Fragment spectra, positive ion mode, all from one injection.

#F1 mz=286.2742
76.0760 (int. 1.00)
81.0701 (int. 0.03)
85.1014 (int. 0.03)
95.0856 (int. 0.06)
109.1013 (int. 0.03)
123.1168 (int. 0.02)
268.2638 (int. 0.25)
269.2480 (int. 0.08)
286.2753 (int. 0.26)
Tentatively N-(2-hydroxypropyl)tetradecanamide, CCCCCCCCCCCCCC(=O)NCC(C)O or a related isomer (C17H35NO2, [M+H]+). Retention time: 10.6 min.
Peaks:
  76.0760 C3H10NO+
  95.0856 C7H11+
  268.2638 C17H34NO+ loss of H2O
  269.2480 C17H33O2+ loss of NH3
  286.2753 C17H36NO2+ (precursor)
Ranked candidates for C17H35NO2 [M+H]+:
  N-(2-hydroxypropyl)tetradecanamide, CCCCCCCCCCCCCC(=O)NCC(C)O (63%)
  not listed (37%)

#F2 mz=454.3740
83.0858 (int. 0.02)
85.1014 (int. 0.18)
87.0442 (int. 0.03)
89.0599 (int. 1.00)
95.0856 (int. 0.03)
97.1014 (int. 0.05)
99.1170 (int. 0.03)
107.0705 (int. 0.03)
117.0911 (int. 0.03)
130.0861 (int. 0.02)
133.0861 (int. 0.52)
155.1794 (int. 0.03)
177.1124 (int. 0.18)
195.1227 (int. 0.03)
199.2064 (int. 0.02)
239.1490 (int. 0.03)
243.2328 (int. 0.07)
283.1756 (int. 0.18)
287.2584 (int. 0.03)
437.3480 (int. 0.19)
Tentatively CCCCCCCCCCCOCCOCCOCCOCCOCCOCCO or a related isomer (C23H48O7, [M+NH4]+). Retention time: 10.7 min.
Peaks:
  85.1014 C6H13+
  89.0599 C4H9O2+
  97.1014 C7H13+
  133.0861 C6H13O3+
  177.1124 C8H17O4+
  243.2328 C15H31O2+
  283.1756 C12H27O7+
  437.3480 C23H49O7+ loss of NH3
Ranked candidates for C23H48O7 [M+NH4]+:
  CCCCCCCCCCCOCCOCCOCCOCCOCCOCCO (66%)
  not listed (34%)

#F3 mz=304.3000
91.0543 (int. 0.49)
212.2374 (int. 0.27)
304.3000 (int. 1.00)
Benzododecinium, CCCCCCCCCCCC[N+](C)(C)Cc1ccccc1 or a close isomer (C21H38N, [M]+). Retention time: 10.7 min.
Peaks:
  91.0543 C7H7+
  212.2374 C14H30N+ loss of C7H8
  304.3000 C21H38N+ (precursor)
Ranked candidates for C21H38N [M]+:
  Benzododecinium, CCCCCCCCCCCC[N+](C)(C)Cc1ccccc1 (97%)
  not listed (3%)

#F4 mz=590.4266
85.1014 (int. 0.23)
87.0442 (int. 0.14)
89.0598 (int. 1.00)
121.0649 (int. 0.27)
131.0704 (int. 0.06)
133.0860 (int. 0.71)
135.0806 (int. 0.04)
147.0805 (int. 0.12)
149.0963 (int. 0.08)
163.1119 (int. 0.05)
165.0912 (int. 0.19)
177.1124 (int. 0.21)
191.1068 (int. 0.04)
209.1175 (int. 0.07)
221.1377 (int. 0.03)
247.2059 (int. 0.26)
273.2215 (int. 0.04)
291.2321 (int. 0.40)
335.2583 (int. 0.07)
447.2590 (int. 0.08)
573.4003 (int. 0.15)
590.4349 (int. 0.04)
Tentatively CCCCCCCCCc1ccc(OCCOCCOCCOCCOCCOCCOCCOCCO)cc1 or a related isomer (C31H56O9, [M+NH4]+). Retention time: 10.7 min.
Peaks:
  85.1014 C6H13+
  87.0442 C4H7O2+
  121.0649 C8H9O+
  131.0704 C6H11O3+
  135.0806 C9H11O+
  147.0805 C10H11O+
  149.0963 C10H13O+
  163.1119 C11H15O+
  165.0912 C10H13O2+
  209.1175 C12H17O3+
  247.2059 C17H27O+
  291.2321 C19H31O2+
  447.2590 C22H39O9+
  573.4003 C31H57O9+ loss of NH3
Ranked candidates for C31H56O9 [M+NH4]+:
  CCCCCCCCCc1ccc(OCCOCCOCCOCCOCCOCCOCCOCCO)cc1 (30%)
  CCCCCCC(C)(C)c1ccc(OCCOCCOCCOCCOCCOCCOCCOCCO)cc1 (20%)
  not listed (50%)

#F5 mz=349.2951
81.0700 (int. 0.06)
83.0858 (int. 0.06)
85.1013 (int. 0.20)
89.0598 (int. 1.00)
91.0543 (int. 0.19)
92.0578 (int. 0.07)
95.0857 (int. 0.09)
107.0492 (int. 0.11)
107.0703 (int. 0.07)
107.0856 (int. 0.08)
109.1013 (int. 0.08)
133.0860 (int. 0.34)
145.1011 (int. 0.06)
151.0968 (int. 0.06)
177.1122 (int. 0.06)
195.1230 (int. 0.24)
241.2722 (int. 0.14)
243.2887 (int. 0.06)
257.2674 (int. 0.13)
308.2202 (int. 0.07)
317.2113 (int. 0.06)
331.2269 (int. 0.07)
Tentatively 2-[2-[2-(2-undecoxyethoxy)ethoxy]ethoxy]ethanol, CCCCCCCCCCCOCCOCCOCCOCCO or a related isomer (C19H40O5, [M+H]+). Class: Organooxygen compounds. Retention time: 10.7 min.
Peaks:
  81.0700 C6H9+
  83.0858 C6H11+
  85.1013 C6H13+
  91.0543 C7H7+
  95.0857 C7H11+
  107.0492 C7H7O+
  107.0703 C4H11O3+
  107.0856 C8H11+
  109.1013 C8H13+
  151.0968 C6H15O4+
  195.1230 C8H19O5+
Ranked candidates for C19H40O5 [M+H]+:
  2-[2-[2-(2-undecoxyethoxy)ethoxy]ethoxy]ethanol, CCCCCCCCCCCOCCOCCOCCOCCO (51%)
  2-[2-[2-[2-(3-methyldecoxy)ethoxy]ethoxy]ethoxy]ethanol, CCCCCCCC(C)CCOCCOCCOCCOCCO (5%)
  not listed (44%)

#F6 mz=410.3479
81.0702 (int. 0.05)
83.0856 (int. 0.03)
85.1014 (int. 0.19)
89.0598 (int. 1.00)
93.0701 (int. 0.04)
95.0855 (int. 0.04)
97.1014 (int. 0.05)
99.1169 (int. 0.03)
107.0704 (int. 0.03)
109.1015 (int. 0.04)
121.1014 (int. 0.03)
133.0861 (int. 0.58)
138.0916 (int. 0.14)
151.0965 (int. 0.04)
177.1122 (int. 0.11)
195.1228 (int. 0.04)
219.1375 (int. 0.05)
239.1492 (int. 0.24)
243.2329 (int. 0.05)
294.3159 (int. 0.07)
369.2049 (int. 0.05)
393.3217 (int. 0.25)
Tentatively 2-[2-[2-[2-(2-undecoxyethoxy)ethoxy]ethoxy]ethoxy]ethanol, CCCCCCCCCCCOCCOCCOCCOCCOCCO or a related isomer (C21H44O6, [M+NH4]+). Class: Organooxygen compounds. Retention time: 10.7 min.
Peaks:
  81.0702 C6H9+
  85.1014 C6H13+
  95.0855 C7H11+
  97.1014 C7H13+
  109.1015 C8H13+
  151.0965 C6H15O4+
  195.1228 C8H19O5+
  239.1492 C10H23O6+
  294.3159 C20H40N+
  393.3217 C21H45O6+ loss of NH3
Ranked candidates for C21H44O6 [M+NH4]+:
  2-[2-[2-[2-(2-undecoxyethoxy)ethoxy]ethoxy]ethoxy]ethanol, CCCCCCCCCCCOCCOCCOCCOCCOCCO (64%)
  CC(C)CCCCCCCCOCCOCCOCCOCCOCCO (5%)
  not listed (31%)

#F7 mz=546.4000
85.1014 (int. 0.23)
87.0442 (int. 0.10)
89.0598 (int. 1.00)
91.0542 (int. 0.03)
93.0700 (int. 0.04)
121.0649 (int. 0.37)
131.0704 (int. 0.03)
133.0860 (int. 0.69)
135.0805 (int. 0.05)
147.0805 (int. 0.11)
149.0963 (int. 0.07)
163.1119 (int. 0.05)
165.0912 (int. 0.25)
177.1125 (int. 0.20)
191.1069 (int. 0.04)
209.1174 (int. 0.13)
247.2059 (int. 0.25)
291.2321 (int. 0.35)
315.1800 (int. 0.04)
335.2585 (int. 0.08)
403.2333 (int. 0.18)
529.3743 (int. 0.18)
Tentatively CCCCCCCCCc1ccc(OCCOCCOCCOCCOCCOCCOCCO)cc1 or a related isomer (C29H52O8, [M+NH4]+). Class: Benzene and substituted derivatives. Retention time: 10.7 min.
Peaks:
  85.1014 C6H13+
  87.0442 C4H7O2+
  93.0700 C7H9+
  121.0649 C8H9O+
  135.0805 C9H11O+
  147.0805 C10H11O+
  149.0963 C10H13O+
  163.1119 C11H15O+
  165.0912 C10H13O2+
  209.1174 C12H17O3+
  247.2059 C17H27O+
  291.2321 C19H31O2+
  403.2333 C20H35O8+
  529.3743 C29H53O8+ loss of NH3
Ranked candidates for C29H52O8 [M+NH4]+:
  CCCCCCCCCc1ccc(OCCOCCOCCOCCOCCOCCOCCO)cc1 (22%)
  CCCCCCC(C)(C)c1ccc(OCCOCCOCCOCCOCCOCCOCCO)cc1 (18%)
  not listed (60%)

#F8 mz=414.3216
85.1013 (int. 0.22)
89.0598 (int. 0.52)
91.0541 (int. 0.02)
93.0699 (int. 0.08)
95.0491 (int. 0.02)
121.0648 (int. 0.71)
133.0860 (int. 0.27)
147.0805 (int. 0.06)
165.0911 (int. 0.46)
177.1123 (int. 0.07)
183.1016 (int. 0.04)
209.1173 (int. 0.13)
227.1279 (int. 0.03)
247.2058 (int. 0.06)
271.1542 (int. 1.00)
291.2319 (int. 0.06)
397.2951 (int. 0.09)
Ion C23H44NO5+, likely [M+NH4]+ of C23H40O5; structure open. Retention time: 10.7 min.
Peaks:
  85.1013 C6H13+
  93.0699 C7H9+
  121.0648 C8H9O+
  147.0805 C10H11O+
  165.0911 C10H13O2+
  183.1016 C10H15O3+
  209.1173 C12H17O3+
  271.1542 C14H23O5+
  397.2951 C23H41O5+ loss of NH3
Ranked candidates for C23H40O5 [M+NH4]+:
  CCCCCCC(C)(C)c1ccc(OCCOCCOCCOCCO)cc1 (30%)
  not listed (70%)

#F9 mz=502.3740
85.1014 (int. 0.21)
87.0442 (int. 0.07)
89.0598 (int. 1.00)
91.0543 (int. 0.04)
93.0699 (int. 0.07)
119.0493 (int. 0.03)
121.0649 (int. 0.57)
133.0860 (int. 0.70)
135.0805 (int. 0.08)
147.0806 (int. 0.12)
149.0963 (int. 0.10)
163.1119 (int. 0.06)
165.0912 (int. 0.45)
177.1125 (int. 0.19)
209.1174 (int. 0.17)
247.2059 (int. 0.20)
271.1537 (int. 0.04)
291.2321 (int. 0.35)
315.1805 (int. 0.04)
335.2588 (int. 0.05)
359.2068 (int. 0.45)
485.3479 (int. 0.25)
Tentatively CCCCCCCCCc1ccc(OCCOCCOCCOCCOCCOCCO)cc1 or a related isomer (C27H48O7, [M+NH4]+). Retention time: 10.7 min.
Peaks:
  85.1014 C6H13+
  87.0442 C4H7O2+
  91.0543 C7H7+
  93.0699 C7H9+
  121.0649 C8H9O+
  135.0805 C9H11O+
  147.0806 C10H11O+
  149.0963 C10H13O+
  163.1119 C11H15O+
  165.0912 C10H13O2+
  209.1174 C12H17O3+
  247.2059 C17H27O+
  271.1537 C14H23O5+
  315.1805 C16H27O6+
  359.2068 C18H31O7+
  485.3479 C27H49O7+ loss of NH3
Ranked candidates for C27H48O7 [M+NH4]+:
  CCCCCCC(C)(C)c1ccc(OCCOCCOCCOCCOCCOCCO)cc1 (21%)
  CCCCCCCCCc1ccc(OCCOCCOCCOCCOCCOCCO)cc1 (14%)
  not listed (65%)

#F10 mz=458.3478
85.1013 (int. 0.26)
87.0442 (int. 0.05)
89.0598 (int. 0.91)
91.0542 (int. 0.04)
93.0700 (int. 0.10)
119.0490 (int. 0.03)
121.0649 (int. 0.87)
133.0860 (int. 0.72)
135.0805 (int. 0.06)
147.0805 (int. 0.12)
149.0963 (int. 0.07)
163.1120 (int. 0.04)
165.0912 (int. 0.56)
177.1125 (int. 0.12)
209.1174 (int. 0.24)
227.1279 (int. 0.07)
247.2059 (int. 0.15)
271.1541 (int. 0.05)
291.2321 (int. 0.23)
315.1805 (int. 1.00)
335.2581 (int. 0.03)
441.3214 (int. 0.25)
Tentatively CCCCCCCCCc1ccc(OCCOCCOCCOCCOCCO)cc1 or a related isomer (C25H44O6, [M+NH4]+). Retention time: 10.7 min.
Peaks:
  85.1013 C6H13+
  87.0442 C4H7O2+
  93.0700 C7H9+
  121.0649 C8H9O+
  135.0805 C9H11O+
  147.0805 C10H11O+
  149.0963 C10H13O+
  163.1120 C11H15O+
  165.0912 C10H13O2+
  209.1174 C12H17O3+
  227.1279 C12H19O4+
  247.2059 C17H27O+
  271.1541 C14H23O5+
  315.1805 C16H27O6+
  441.3214 C25H45O6+ loss of NH3
Ranked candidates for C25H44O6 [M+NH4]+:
  CCCCCCC(C)(C)c1ccc(OCCOCCOCCOCCOCCO)cc1 (28%)
  CCCCCCCCCc1ccc(OCCOCCOCCOCCOCCO)cc1 (14%)
  not listed (58%)

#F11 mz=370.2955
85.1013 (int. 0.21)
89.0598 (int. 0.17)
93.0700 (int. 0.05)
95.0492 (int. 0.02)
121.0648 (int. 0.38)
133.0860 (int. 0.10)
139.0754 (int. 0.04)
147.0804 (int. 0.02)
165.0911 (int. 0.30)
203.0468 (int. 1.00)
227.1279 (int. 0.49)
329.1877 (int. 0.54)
Ion C21H40NO4+, likely [M+NH4]+ of C21H36O4; structure open. Retention time: 10.8 min.
Peaks:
  85.1013 C6H13+
  93.0700 C7H9+
  121.0648 C8H9O+
  139.0754 C8H11O2+
  165.0911 C10H13O2+
  227.1279 C12H19O4+
Ranked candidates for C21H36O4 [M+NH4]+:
  CCCCCCC(C)(C)c1ccc(OCCOCCOCCO)cc1 (19%)
  2-[2-[2-(4-nonylphenoxy)ethoxy]ethoxy]ethanol, CCCCCCCCCc1ccc(OCCOCCOCCO)cc1 (4%)
  not listed (77%)

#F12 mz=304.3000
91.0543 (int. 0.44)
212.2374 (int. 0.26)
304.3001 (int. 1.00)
Benzododecinium, CCCCCCCCCCCC[N+](C)(C)Cc1ccccc1 or a close isomer (C21H38N, [M]+). Class: Benzene and substituted derivatives. Retention time: 10.8 min.
Peaks:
  91.0543 C7H7+
  212.2374 C14H30N+ loss of C7H8
  304.3001 C21H38N+ (precursor)
Ranked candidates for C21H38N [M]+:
  Benzododecinium, CCCCCCCCCCCC[N+](C)(C)Cc1ccccc1 (97%)
  not listed (3%)

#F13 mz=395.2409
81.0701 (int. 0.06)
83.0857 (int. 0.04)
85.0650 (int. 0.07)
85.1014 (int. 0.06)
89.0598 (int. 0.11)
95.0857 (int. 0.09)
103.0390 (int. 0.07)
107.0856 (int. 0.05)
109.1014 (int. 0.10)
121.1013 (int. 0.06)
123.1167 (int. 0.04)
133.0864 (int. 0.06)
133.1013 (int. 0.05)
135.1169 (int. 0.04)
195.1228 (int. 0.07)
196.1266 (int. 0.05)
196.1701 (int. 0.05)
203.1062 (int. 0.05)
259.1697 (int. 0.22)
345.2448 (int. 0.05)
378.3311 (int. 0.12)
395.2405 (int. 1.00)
Ion C20H36NaO6+, likely [M+Na]+ of C20H36O6; structure open. This scan alone may not settle the call. Retention time: 10.8 min.
Peaks:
  81.0701 C6H9+
  83.0857 C6H11+
  85.0650 C5H9O+
  85.1014 C6H13+
  89.0598 C4H9O2+
  95.0857 C7H11+
  103.0390 C4H7O3+
  107.0856 C8H11+
  109.1014 C8H13+
  121.1013 C9H13+
  123.1167 C9H15+
  133.0864 C6H13O3+
  133.1013 C10H13+
  135.1169 C10H15+
  195.1228 C8H19O5+
  203.1062 C13H15O2+
  259.1697 C17H23O2+
  395.2405 C20H36NaO6+ (precursor)

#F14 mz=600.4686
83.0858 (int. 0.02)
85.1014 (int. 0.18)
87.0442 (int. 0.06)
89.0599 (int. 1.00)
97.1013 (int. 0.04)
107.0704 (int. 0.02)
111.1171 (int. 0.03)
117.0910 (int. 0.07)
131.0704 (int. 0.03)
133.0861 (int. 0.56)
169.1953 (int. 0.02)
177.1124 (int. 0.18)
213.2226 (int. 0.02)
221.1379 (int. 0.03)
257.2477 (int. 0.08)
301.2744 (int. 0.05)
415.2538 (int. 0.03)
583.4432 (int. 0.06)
Tentatively CCCCCCCCCCOCC(C)OCC(C)OCCOCCOCCOCCOCCOCCOCCO or a related isomer (C30H62O10, [M+NH4]+). Class: Organooxygen compounds. Retention time: 10.8 min.
Peaks:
  85.1014 C6H13+
  87.0442 C4H7O2+
  89.0599 C4H9O2+
  117.0910 C6H13O2+
  133.0861 C6H13O3+
  177.1124 C8H17O4+
  257.2477 C16H33O2+
  301.2744 C18H37O3+
  583.4432 C30H63O10+ loss of NH3
Ranked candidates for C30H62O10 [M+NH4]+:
  CCCCCCCCCCOCC(C)OCC(C)OCCOCCOCCOCCOCCOCCOCCO (50%)
  Polidocanol, CCCCCCCCCCCCOCCOCCOCCOCCOCCOCCOCCOCCOCCO (3%)
  not listed (47%)

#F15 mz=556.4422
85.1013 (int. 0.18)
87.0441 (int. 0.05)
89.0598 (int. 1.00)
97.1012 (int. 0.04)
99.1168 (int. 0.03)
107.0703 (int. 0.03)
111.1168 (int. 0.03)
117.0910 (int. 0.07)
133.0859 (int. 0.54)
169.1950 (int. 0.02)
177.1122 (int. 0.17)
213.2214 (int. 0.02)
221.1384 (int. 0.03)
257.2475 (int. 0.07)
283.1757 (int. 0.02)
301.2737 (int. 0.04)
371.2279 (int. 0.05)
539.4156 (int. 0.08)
Tentatively Octaethylene glycol monododecyl ether, CCCCCCCCCCCCOCCOCCOCCOCCOCCOCCOCCOCCO or a related isomer (C28H58O9, [M+NH4]+). Retention time: 10.9 min.
Peaks:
  85.1013 C6H13+
  87.0441 C4H7O2+
  89.0598 C4H9O2+
  97.1012 C7H13+
  117.0910 C6H13O2+
  133.0859 C6H13O3+
  177.1122 C8H17O4+
  257.2475 C16H33O2+
  301.2737 C18H37O3+
  371.2279 C16H35O9+
  539.4156 C28H59O9+ loss of NH3
Ranked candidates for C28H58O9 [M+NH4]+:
  Octaethylene glycol monododecyl ether, CCCCCCCCCCCCOCCOCCOCCOCCOCCOCCOCCOCCO (58%)
  not listed (42%)

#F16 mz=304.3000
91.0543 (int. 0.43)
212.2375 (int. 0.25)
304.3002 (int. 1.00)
Benzododecinium, CCCCCCCCCCCC[N+](C)(C)Cc1ccccc1 or a close isomer (C21H38N, [M]+). Class: Benzene and substituted derivatives. Retention time: 10.9 min.
Peaks:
  91.0543 C7H7+
  212.2375 C14H30N+ loss of C7H8
  304.3002 C21H38N+ (precursor)
Ranked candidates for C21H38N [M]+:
  Benzododecinium, CCCCCCCCCCCC[N+](C)(C)Cc1ccccc1 (97%)
  not listed (3%)

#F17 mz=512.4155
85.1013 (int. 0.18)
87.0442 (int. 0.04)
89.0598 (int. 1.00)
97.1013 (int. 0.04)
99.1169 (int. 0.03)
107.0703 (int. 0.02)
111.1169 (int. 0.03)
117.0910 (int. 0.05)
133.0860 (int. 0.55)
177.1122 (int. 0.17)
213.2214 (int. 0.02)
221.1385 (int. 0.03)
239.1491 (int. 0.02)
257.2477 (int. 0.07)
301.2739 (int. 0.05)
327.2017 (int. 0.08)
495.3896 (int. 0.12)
Likely Dodecylheptaglycol, CCCCCCCCCCCCOCCOCCOCCOCCOCCOCCOCCO or a close isomer (C26H54O8, [M+NH4]+). Retention time: 10.9 min.
Peaks:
  85.1013 C6H13+
  89.0598 C4H9O2+
  117.0910 C6H13O2+
  133.0860 C6H13O3+
  177.1122 C8H17O4+
  257.2477 C16H33O2+
  327.2017 C14H31O8+
  495.3896 C26H55O8+ loss of NH3
Ranked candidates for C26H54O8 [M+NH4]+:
  Dodecylheptaglycol, CCCCCCCCCCCCOCCOCCOCCOCCOCCOCCOCCO (70%)
  not listed (30%)

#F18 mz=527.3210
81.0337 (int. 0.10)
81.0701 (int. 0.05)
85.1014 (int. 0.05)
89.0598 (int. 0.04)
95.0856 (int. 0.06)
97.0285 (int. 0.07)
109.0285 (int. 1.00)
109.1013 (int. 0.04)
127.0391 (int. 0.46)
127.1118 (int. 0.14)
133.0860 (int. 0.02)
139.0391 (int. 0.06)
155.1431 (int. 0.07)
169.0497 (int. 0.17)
Best ion formula, uncertain: C28H47O9+. Retention time: 10.9 min.
Peaks:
  81.0337 C5H5O+
  81.0701 C6H9+
  85.1014 C6H13+
  95.0856 C7H11+
  97.0285 C5H5O2+
  109.0285 C6H5O2+
  127.0391 C6H7O3+
  127.1118 C8H15O+
  139.0391 C7H7O3+
  155.1431 C10H19O+
  169.0497 C8H9O4+

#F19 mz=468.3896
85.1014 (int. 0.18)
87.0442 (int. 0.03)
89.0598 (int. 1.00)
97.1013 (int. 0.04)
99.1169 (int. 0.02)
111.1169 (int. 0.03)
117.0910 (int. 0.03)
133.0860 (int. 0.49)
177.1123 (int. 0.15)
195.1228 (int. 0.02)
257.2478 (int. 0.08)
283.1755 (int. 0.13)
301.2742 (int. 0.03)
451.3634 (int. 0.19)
Ion C24H54NO7+, likely [M+NH4]+ of C24H50O7; structure open. Retention time: 10.9 min.
Peaks:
  85.1014 C6H13+
  257.2478 C16H33O2+
  283.1755 C12H27O7+
  451.3634 C24H51O7+ loss of NH3
Ranked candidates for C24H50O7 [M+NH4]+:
  Hexaethylene glycol monododecyl ether, CCCCCCCCCCCCOCCOCCOCCOCCOCCOCCO (38%)
  CCCCCCCCCCC(C)OCCOCCOCCOCCOCCOCCO (in silico) (5%)
  not listed (57%)

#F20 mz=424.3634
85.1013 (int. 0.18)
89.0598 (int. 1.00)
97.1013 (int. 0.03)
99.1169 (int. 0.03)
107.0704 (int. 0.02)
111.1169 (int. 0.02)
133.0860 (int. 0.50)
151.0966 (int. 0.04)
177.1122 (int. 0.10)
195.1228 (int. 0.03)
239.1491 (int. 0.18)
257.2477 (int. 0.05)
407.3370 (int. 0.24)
Likely Laureth-5, CCCCCCCCCCCCOCCOCCOCCOCCOCCO or a close isomer (C22H46O6, [M+NH4]+). Class: Organooxygen compounds. Retention time: 10.9 min.
Peaks:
  85.1013 C6H13+
  239.1491 C10H23O6+
  407.3370 C22H47O6+ loss of NH3
Ranked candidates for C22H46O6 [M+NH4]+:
  Laureth-5, CCCCCCCCCCCCOCCOCCOCCOCCOCCO (82%)
  not listed (18%)

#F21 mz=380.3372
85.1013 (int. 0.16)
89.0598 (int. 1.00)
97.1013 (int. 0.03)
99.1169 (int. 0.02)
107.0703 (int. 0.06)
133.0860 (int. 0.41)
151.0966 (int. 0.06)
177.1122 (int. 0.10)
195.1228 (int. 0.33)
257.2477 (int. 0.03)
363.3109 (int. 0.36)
Likely 3,6,9,12-Tetraoxatetracosan-1-ol, CCCCCCCCCCCCOCCOCCOCCOCCO or a close isomer (C20H42O5, [M+NH4]+). Class: Organooxygen compounds. Retention time: 10.9 min.
Peaks:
  85.1013 C6H13+
  107.0703 C4H11O3+
  151.0966 C6H15O4+
  195.1228 C8H19O5+
  363.3109 C20H43O5+ loss of NH3
Ranked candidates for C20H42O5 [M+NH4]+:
  3,6,9,12-Tetraoxatetracosan-1-ol, CCCCCCCCCCCCOCCOCCOCCOCCO (83%)
  2-[2-[2-[2-(3-methylundecoxy)ethoxy]ethoxy]ethoxy]ethanol, CCCCCCCCC(C)CCOCCOCCOCCOCCO (6%)
  not listed (11%)

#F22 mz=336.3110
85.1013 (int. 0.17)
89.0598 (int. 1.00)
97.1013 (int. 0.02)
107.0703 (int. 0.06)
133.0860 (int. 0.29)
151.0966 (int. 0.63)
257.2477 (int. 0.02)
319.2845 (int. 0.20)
Likely Triethylene Glycol Monododecyl Ether, CCCCCCCCCCCCOCCOCCOCCO or a close isomer (C18H38O4, [M+NH4]+). Retention time: 10.9 min.
Peaks:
  85.1013 C6H13+
  107.0703 C4H11O3+
  151.0966 C6H15O4+
  319.2845 C18H39O4+ loss of NH3
Ranked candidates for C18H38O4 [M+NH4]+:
  Triethylene Glycol Monododecyl Ether, CCCCCCCCCCCCOCCOCCOCCO (72%)
  2-[2-[2-(10-methylundecoxy)ethoxy]ethoxy]ethanol, CC(C)CCCCCCCCCOCCOCCOCCO (6%)
  2-[2-[2-(3-methylundecoxy)ethoxy]ethoxy]ethanol, CCCCCCCCC(C)CCOCCOCCOCCO (5%)
  2-[2-[2-(9-methylundecoxy)ethoxy]ethoxy]ethanol, CCC(C)CCCCCCCCOCCOCCOCCO (4%)
  2-[2-[2-(5-methylundecoxy)ethoxy]ethoxy]ethanol, CCCCCCC(C)CCCCOCCOCCOCCO (3%)
  not listed (10%)

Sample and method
Source given for the study: environmental samples
MS platform: Q Exactive
Run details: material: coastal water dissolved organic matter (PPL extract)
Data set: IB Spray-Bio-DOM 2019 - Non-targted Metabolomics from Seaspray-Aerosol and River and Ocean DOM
